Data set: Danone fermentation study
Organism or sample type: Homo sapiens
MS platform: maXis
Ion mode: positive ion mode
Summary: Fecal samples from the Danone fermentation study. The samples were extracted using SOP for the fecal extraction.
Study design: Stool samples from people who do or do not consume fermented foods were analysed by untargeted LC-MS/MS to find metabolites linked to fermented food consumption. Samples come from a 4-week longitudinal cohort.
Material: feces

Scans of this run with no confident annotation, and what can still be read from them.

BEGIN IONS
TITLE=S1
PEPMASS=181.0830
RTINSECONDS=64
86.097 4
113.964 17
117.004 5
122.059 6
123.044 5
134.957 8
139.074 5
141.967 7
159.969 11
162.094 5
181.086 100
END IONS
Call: Reads as inorganic or metal-containing ion. A better scan would help confirm this. (p = 0.59)

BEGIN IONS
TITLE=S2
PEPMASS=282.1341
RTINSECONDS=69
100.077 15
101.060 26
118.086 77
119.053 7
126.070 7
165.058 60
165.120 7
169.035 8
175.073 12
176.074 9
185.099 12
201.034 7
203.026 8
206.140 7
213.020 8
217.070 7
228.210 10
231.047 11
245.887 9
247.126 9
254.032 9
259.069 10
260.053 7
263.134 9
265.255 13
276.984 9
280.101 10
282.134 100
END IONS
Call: C14H20NO5+; most likely C14H19NO5 as [M+H]+. No structure assigned. (p = 0.80).
Peaks:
- 101.060 = C5H9O2+
- 118.086 = C5H12NO2+
- 165.058 = C12H7N+•
- 282.134 = C14H20NO5+ precursor

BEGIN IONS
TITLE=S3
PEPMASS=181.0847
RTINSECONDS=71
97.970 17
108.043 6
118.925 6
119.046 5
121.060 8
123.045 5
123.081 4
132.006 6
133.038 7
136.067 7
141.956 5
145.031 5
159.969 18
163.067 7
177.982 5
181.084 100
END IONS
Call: Reads as inorganic or metal-containing ion. A better scan would help confirm this. (p = 0.71)

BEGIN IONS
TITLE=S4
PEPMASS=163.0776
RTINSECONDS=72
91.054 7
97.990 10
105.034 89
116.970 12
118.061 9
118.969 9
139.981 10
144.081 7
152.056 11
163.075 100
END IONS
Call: Formula: undetermined. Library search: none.

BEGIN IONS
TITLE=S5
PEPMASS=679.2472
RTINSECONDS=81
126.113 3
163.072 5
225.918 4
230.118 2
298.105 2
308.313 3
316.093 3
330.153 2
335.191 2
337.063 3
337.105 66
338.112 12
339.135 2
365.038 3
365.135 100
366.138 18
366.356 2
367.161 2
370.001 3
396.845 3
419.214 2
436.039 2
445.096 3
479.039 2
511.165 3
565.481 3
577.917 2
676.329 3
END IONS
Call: Best ion formula, uncertain: C35H35N8O5S+. A better scan would help confirm this. (p = 0.73).
Chance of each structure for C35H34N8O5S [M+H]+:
- [C-]#[N+]C(=Cc1cc2c(s1)-c1ccc(N(C)CCOC(=O)NCc3ccc(COc4nc(N)nc5nc[nH]c45)cc3)cc1C2(C)C)C(=O)OC, p=0.19
- COC(=O)C(C#N)=Cc1cc2c(s1)-c1ccc(N(C)CCOC(=O)NCc3ccc(COc4nc(N)nc5nc[nH]c45)cc3)cc1C2(C)C, p=0.07
- not listed, p=0.74

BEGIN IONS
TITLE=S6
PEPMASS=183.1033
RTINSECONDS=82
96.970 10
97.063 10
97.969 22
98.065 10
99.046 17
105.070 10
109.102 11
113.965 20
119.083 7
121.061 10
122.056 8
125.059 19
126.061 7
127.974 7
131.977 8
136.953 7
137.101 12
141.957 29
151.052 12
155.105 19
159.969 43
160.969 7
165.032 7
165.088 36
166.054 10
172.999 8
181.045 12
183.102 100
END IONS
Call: Reads as inorganic or metal-containing ion. A better scan would help confirm this. (p = 0.78)

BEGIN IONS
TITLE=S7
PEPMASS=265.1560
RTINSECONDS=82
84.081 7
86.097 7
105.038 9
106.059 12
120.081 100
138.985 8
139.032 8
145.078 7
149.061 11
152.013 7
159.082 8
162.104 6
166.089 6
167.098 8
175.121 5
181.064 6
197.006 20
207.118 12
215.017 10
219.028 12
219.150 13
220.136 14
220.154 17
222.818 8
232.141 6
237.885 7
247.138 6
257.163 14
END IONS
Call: Ion formula C14H21N2O3+; adduct and structure open. A better scan would help confirm this.

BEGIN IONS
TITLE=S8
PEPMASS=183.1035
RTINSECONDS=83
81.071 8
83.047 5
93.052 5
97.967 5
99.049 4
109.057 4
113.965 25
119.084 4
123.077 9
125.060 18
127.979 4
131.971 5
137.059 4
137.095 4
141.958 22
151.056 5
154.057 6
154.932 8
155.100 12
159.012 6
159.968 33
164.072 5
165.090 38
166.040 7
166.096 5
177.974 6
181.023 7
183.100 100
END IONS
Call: Reads as inorganic or metal-containing ion. A better scan would help confirm this. (p = 0.78)
